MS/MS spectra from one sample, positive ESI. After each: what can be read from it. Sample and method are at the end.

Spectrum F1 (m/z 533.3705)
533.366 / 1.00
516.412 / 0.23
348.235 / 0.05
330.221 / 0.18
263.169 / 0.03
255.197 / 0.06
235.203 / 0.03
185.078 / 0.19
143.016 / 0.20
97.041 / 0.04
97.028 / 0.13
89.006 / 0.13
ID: Best ion formula, uncertain: C26H54NaO9+. This ion alone may not settle the call. RT 9.0 min.

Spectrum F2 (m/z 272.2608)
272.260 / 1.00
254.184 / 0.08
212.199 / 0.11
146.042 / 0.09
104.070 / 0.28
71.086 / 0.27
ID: C16H34NO2+; most likely C16H33NO2 as [M+H]+. No structure assigned. Estimated probability 0.85. RT 9.1 min.
Possible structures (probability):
2-(Dodecyldimethylammonio)acetate, CCCCCCCCCCCC[N+](C)(C)CC(=O)[O-] as [M+H]+, p=0.38
Dodecyl methacrylate, C=C(C)C(=O)OCCCCCCCCCCCC as [M+NH4]+, p=0.06
delmopinol, CCCC(CCC)CCCC1COCCN1CCO as [M+H]+, p=0.06
none of these, p=0.50

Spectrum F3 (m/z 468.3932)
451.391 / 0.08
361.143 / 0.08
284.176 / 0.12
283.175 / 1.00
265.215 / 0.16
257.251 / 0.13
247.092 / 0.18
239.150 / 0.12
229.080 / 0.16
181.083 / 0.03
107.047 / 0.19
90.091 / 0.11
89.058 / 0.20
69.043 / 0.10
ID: Fragments: 283.175 C12H27O7+, 239.150 C10H23O6+. Best ion formula, uncertain: C24H54NO7+. Class: Organooxygen compounds. Estimated probability 0.63. RT 9.2 min.
Possible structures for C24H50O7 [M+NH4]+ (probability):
Hexaethylene glycol monododecyl ether, CCCCCCCCCCCCOCCOCCOCCOCCOCCOCCO, p=0.37
CC(C)CC(C)CC(CC(C)C)OCCOCCOCCOCCOCCOCCO, p=0.08
CC(C)CC(C)CC(OCCOCCOCCOCCOCCOCCO)C(C)(C)C, p=0.05
CCCCCCCC(CCCC)OCCOCCOCCOCCOCCOCCO, p=0.05
none of these, p=0.45

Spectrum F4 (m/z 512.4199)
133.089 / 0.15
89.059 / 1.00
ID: [M+NH4]+ of C26H54O8; a weak lead is Dodecylheptaglycol, CCCCCCCCCCCCOCCOCCOCCOCCOCCOCCOCCO or something close to it. Class: Organooxygen compounds. Estimated probability 0.52. RT 9.3 min.
Possible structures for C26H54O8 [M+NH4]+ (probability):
Dodecylheptaglycol, CCCCCCCCCCCCOCCOCCOCCOCCOCCOCCOCCO, p=0.34
none of these, p=0.66

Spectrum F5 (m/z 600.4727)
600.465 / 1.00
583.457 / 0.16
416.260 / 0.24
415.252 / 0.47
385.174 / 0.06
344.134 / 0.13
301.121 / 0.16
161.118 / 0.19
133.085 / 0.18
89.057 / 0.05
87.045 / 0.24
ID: [M+NH4]+ of C30H62O10; a weak lead is Polidocanol, CCCCCCCCCCCCOCCOCCOCCOCCOCCOCCOCCOCCOCCO or something close to it. Class: Organooxygen compounds. Estimated probability 0.69. RT 9.6 min.
Possible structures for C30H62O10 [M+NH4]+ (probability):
Polidocanol, CCCCCCCCCCCCOCCOCCOCCOCCOCCOCCOCCOCCOCCO, p=0.69
CCCCCCCCCCCCC(O)COCCOCCOCCOCCOCCOCCOCCOCCO, p=0.04
none of these, p=0.27

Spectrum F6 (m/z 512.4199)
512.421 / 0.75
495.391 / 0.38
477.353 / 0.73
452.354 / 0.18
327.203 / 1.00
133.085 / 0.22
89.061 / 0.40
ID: Precursor loses NH3 to 495.391. By mass alone: 89.061 C4H9O2+. No formula scored well. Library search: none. RT 9.8 min.

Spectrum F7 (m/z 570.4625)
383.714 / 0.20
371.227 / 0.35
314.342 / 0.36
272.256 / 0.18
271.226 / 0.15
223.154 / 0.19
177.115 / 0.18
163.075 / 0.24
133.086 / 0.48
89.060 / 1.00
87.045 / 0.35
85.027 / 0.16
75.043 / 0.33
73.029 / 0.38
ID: By mass alone: 89.060 C4H9O2+, 87.045 C4H7O2+, 73.029 C3H5O2+. No formula scored well. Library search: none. RT 10.0 min.

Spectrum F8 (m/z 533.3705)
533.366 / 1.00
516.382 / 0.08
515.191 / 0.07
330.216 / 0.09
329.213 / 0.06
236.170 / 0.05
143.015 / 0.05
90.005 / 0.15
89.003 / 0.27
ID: Ion formula C26H54NaO9+; adduct and structure open. This ion alone may not settle the call. RT 10.1 min.

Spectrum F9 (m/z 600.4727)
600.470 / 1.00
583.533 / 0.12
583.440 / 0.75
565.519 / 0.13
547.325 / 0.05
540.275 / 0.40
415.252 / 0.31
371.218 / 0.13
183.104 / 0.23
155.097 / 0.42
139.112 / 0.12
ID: Precursor loses NH3 to 583.440. By mass alone: 139.112 C9H15O+. No formula scored well. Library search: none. RT 10.1 min.

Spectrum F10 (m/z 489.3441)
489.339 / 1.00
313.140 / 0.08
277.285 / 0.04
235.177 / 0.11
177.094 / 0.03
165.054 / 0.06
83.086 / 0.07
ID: Best ion formula, uncertain: C26H49O8+. A better scan would help confirm this. RT 10.1 min.

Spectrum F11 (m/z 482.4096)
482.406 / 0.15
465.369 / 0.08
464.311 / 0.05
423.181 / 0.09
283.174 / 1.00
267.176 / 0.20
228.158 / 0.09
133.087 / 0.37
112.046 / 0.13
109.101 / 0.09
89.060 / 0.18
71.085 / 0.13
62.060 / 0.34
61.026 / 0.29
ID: Ion formula C25H56NO7+; adduct and structure open. A better scan would help confirm this. Estimated probability 0.93. RT 10.2 min.

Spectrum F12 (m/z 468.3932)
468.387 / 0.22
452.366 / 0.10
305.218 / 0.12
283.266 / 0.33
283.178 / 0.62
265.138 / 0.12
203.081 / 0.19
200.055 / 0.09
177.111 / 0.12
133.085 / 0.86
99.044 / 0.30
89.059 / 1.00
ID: C24H54NO7+; most likely C24H50O7 as [M+NH4]+. No structure assigned. Class: Organooxygen compounds. Estimated probability 0.74. RT 10.3 min.
Possible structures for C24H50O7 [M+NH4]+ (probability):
Hexaethylene glycol monododecyl ether, CCCCCCCCCCCCOCCOCCOCCOCCOCCOCCO, p=0.14
CCCCCCCCCCC(C)OCCOCCOCCOCCOCCOCCO (in silico), p=0.10
CC(C)CC(C)CC(CC(C)C)OCCOCCOCCOCCOCCOCCO, p=0.05
none of these, p=0.71

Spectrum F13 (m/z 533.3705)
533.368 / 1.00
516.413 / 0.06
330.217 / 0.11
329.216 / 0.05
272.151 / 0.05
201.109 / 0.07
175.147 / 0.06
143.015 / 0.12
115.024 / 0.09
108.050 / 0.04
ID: Ion formula C26H54NaO9+; adduct and structure open. This ion alone may not settle the call. RT 10.5 min.

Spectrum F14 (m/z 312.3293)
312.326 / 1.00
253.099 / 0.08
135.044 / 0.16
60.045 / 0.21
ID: Best ion formula, uncertain: C20H42NO+. A better scan would help confirm this. RT 10.7 min.

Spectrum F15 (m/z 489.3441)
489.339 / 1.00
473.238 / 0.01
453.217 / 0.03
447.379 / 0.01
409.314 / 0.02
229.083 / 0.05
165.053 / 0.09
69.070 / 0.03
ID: Ion formula C24H50NaO8+; adduct and structure open. This ion alone may not settle the call. RT 10.7 min.

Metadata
Mass spectrometer: 6560 Q-TOF LC/MS
Study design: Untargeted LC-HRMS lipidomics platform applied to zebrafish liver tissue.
Run type: pooled QC
Data set: Lipidomics of zebrafish liver tissues
